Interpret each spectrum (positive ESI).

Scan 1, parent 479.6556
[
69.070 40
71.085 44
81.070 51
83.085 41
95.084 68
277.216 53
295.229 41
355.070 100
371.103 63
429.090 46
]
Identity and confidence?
Fragments with one fitting formula: 81.070 C6H9+, 69.070 C5H9+. Retention 783 s.

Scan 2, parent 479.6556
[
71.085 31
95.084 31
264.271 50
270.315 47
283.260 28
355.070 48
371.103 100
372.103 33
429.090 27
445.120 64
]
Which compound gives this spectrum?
Unassigned. Retention 784 s.

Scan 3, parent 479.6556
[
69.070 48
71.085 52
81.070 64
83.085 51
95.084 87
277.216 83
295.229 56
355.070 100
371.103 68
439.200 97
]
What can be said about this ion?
Fragments with one fitting formula: 81.070 C6H9+, 69.070 C5H9+. Retention 784 s.

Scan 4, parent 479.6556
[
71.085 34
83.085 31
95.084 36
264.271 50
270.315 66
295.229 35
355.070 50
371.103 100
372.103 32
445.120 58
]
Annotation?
Unassigned. Retention 784 s.

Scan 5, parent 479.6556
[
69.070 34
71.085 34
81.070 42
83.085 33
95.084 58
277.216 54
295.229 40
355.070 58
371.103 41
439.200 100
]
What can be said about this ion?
Fragments with one fitting formula: 81.070 C6H9+, 69.070 C5H9+. Retention 784 s.

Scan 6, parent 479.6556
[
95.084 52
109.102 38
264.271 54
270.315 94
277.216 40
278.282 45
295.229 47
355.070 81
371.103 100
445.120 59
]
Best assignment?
Reads as siloxane background ion. A better scan would help confirm this. Estimated probability 0.93. Retention 785 s.

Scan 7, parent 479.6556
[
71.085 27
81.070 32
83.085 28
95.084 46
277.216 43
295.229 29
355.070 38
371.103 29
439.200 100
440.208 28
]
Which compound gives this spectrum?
Fragments with one fitting formula: 81.070 C6H9+. Retention 785 s.

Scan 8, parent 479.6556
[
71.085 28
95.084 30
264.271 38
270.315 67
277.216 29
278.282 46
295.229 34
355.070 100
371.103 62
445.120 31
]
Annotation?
No annotation. Retention 785 s.

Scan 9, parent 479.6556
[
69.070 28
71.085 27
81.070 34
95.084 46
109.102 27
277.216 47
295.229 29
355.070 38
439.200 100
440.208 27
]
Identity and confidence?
Fragments with one fitting formula: 81.070 C6H9+, 69.070 C5H9+. Retention 785 s.

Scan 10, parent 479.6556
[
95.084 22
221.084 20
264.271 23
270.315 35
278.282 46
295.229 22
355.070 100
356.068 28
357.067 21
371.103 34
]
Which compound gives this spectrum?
No confident match or formula. Retention 786 s.

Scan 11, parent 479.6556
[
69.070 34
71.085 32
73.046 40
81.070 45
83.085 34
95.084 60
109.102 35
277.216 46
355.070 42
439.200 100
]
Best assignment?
Fragments with one fitting formula: 81.070 C6H9+, 69.070 C5H9+. Retention 786 s.

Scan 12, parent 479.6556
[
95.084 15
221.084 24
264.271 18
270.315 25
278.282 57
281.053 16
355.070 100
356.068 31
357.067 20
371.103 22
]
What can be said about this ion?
Not annotated. Retention 786 s.

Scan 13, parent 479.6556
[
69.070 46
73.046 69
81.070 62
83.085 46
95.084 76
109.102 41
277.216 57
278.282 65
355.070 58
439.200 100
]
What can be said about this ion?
Fragments with one fitting formula: 81.070 C6H9+, 69.070 C5H9+. Retention 786 s.

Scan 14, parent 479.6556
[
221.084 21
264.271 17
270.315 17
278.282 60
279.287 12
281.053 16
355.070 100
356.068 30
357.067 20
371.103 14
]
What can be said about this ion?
Unknown. Retention 787 s.

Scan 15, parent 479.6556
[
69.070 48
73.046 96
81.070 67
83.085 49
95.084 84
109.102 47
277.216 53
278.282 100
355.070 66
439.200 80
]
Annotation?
Fragments with one fitting formula: 81.070 C6H9+, 69.070 C5H9+. Retention 787 s.

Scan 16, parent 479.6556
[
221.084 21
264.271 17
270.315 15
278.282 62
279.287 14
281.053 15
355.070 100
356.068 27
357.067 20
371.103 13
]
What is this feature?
Not annotated. Retention 787 s.

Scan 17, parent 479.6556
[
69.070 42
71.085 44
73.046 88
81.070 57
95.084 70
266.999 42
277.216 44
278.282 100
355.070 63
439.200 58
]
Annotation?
Fragments with one fitting formula: 81.070 C6H9+, 69.070 C5H9+. Retention 788 s.

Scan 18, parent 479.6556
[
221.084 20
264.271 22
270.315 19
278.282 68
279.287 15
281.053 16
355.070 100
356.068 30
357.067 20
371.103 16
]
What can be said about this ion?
No annotation. Retention 788 s.

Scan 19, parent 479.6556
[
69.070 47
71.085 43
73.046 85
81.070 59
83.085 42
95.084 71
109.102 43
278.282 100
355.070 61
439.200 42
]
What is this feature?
Fragments with one fitting formula: 81.070 C6H9+, 69.070 C5H9+. Retention 788 s.

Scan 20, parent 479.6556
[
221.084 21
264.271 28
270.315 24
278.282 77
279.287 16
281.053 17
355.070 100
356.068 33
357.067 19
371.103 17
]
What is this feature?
Unknown. Retention 788 s.

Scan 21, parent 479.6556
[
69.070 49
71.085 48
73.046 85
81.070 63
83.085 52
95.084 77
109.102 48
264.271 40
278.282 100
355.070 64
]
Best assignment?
Fragments with one fitting formula: 81.070 C6H9+, 69.070 C5H9+. Retention 789 s.

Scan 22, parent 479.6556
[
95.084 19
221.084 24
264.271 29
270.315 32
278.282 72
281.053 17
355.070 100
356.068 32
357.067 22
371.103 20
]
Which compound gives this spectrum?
No annotation. Retention 789 s.

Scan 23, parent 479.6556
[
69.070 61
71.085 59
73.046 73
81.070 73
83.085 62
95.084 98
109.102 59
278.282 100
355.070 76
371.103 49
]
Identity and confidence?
Fragments with one fitting formula: 81.070 C6H9+, 69.070 C5H9+. Retention 789 s.

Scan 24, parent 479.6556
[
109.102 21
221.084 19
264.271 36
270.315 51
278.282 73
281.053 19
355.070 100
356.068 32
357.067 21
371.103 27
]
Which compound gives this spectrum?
No annotation. Retention 789 s.

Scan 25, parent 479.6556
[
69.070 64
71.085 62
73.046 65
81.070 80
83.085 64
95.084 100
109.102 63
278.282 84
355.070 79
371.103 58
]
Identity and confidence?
Fragments with one fitting formula: 81.070 C6H9+, 69.070 C5H9+. Retention 790 s.

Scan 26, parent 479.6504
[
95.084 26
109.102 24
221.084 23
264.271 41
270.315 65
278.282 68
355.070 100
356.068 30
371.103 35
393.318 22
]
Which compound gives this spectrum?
Unassigned. Retention 790 s.

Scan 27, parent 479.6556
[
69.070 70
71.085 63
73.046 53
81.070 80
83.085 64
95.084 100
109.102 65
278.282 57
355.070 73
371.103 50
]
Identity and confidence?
Fragments with one fitting formula: 81.070 C6H9+, 69.070 C5H9+. Retention 790 s.

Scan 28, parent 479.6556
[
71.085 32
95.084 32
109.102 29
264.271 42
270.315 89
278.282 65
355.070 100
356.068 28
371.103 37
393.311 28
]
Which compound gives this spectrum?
No confident match or formula. Retention 790 s.

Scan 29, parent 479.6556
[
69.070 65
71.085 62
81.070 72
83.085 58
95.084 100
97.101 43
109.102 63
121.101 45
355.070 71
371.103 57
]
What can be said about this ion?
Fragments with one fitting formula: 121.101 C9H13+, 97.101 C7H13+, 81.070 C6H9+, 69.070 C5H9+. Retention 791 s.

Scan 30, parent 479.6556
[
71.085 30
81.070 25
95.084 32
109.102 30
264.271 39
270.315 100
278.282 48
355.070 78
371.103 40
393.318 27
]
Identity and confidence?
Fragments with one fitting formula: 81.070 C6H9+. Retention 791 s.

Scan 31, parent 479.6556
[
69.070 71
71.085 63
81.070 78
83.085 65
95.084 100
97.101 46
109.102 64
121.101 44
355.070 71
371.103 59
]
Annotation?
Fragments with one fitting formula: 121.101 C9H13+, 97.101 C7H13+, 81.070 C6H9+, 69.070 C5H9+. Retention 791 s.

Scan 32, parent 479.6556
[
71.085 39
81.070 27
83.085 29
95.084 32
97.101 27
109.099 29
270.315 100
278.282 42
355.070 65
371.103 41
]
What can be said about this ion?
Fragments with one fitting formula: 97.101 C7H13+, 81.070 C6H9+. Retention 792 s.

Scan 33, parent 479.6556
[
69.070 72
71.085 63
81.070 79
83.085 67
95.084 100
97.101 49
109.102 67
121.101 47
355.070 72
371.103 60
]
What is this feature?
Fragments with one fitting formula: 121.101 C9H13+, 97.101 C7H13+, 81.070 C6H9+, 69.070 C5H9+. Retention 792 s.

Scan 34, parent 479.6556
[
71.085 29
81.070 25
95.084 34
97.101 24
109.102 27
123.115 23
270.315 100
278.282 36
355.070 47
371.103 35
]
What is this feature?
Fragments with one fitting formula: 97.101 C7H13+, 81.070 C6H9+. Retention 792 s.

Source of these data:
Study organism: Water
Study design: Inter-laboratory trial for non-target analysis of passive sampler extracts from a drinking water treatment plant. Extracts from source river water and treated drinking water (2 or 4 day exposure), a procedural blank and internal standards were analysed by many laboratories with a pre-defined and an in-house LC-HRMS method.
Material: river water passive sampler extract
Method: in-house method, reversed-phase LC-HRMS
MassIVE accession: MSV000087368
